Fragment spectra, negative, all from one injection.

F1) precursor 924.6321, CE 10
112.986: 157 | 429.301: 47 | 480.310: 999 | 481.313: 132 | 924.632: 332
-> Best ion formula, uncertain: C51H91NO11P-. Estimated probability 0.71.
Peak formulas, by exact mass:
  429.301 = C27H41O4-
  924.632 = precursor

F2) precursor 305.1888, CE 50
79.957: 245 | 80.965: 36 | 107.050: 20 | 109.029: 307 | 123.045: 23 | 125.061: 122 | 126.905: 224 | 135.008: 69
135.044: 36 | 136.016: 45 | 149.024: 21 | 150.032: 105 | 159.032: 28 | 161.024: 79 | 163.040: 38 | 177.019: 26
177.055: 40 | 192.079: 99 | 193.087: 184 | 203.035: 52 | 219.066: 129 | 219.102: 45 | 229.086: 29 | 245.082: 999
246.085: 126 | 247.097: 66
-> Best ion formula, uncertain: C16H30ClO3-. This scan alone may not settle the call. Much of the strong signal is not assigned to this ion.

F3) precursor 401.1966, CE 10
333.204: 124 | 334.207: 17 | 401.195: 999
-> The ion is C23H29O6-. This scan alone may not settle the call.

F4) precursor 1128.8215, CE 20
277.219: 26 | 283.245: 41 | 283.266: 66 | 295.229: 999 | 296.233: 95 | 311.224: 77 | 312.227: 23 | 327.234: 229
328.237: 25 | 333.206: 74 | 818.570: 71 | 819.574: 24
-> Best ion formula, uncertain: C66H115NO11P-. Estimated probability 0.70.
Peak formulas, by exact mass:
  295.229 = C21H29N-•
  333.206 = C20H29O4-
  818.570 = C47H81NO8P-

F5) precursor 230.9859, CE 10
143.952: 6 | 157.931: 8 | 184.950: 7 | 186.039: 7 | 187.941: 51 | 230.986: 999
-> Reads as inorganic or metal-containing ion. Estimated probability 0.65.

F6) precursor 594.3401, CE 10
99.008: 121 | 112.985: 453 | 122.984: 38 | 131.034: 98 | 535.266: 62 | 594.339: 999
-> Best ion formula, uncertain: C28H53NO10P-.

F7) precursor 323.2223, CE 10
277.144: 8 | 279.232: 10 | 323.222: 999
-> Ion C19H31O4-, likely [M-H]- of C19H32O4; structure open. This scan alone may not settle the call. Estimated probability 0.92.
Peak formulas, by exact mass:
  279.232 = C18H31O2-
  323.222 = precursor

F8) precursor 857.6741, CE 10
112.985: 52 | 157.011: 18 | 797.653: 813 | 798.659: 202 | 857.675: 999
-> A weak lead: SM 41:2;O2, C46H91N2O6P, [M+CH3COO]-. Estimated probability 0.65.
Peak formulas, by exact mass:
  797.653 = C46H90N2O6P-
  857.675 = precursor

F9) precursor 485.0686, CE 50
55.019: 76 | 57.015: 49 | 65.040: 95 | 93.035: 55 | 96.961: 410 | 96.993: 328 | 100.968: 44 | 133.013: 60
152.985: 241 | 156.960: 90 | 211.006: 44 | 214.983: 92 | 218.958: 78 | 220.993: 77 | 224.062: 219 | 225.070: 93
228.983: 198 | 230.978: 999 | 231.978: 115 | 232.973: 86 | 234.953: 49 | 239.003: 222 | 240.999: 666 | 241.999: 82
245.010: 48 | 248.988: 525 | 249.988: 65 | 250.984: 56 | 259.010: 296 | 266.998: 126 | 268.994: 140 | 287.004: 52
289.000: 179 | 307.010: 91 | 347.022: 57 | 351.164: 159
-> Low-mass fragments fit 93.035 C6H5O-, 65.040 C5H5-, 55.019 C3H3O-.

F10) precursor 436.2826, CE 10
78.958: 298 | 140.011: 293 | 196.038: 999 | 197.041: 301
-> A weak lead: LPE O-16:1, C21H44NO6P, [M-H]-. Estimated probability 0.62.
Peak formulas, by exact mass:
  78.958 = O3P-
  140.011 = C2H7NO4P-
  196.038 = C5H11NO5P-

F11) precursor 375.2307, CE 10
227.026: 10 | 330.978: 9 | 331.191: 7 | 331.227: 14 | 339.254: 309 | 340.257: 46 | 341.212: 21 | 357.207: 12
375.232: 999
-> Best ion formula, uncertain: C20H36ClO4-. Estimated probability 0.65.
Peak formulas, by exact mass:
  339.254 = C20H35O4-
  375.232 = precursor

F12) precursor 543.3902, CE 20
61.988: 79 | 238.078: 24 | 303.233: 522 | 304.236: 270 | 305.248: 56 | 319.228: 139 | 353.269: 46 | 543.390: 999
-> Formula candidates: C31H51N4O4- (score 0.12, explains 87%).

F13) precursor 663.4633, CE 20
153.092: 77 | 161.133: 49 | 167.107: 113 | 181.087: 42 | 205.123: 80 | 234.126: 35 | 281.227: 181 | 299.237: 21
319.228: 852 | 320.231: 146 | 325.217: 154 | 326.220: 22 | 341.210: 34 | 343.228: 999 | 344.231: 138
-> Best ion formula, uncertain: C42H63O6-. Estimated probability 0.68.
Peak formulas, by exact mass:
  153.092 = C9H13O2-
  161.133 = C12H17-
  167.107 = C10H15O2-
  181.087 = C10H13O3-
  205.123 = C13H17O2-
  281.227 = C21H29-
  319.228 = C20H31O3-
  325.217 = C22H29O2-
  343.228 = C22H31O3-

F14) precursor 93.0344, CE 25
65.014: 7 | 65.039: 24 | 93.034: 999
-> [M-H]- of C6H6O, probably Phenol, Oc1ccccc1. Likely class: Phenols. Estimated probability 0.75.
Candidates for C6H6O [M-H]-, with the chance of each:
  Phenol, Oc1ccccc1 0.75
  3-methylidenecyclopenta-1,4-dien-1-ol, C=C1C=CC(O)=C1 0.03
  none of these 0.22
Peak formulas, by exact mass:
  65.039 = C5H5-
  93.034 = precursor

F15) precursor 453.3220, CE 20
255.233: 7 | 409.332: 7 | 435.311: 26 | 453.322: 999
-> Ion C26H45O6-, likely [M-H]- of C26H46O6; structure open. Estimated probability 0.88.
Candidates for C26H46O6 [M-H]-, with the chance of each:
  CC(C)(CCCC1CCCC(CCC2CCCC(CCCC(C)(C)C(=O)O)O2)O1)C(=O)O 0.09
  CC(C)(CCCCC1CCC(CCC2CCC(CCCCC(C)(C)C(=O)O)O2)O1)C(=O)O 0.08
  CC(C)(CCCC1CCC(CCC2CCC(CCCC(C)(C)C(=O)O)C2O)C1O)C(=O)O 0.04
  none of these 0.79
Peak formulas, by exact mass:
  255.233 = C16H31O2-
  409.332 = C25H45O4-
  435.311 = C26H43O5-
  453.322 = precursor

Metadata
Study organism: Homo sapiens
Project: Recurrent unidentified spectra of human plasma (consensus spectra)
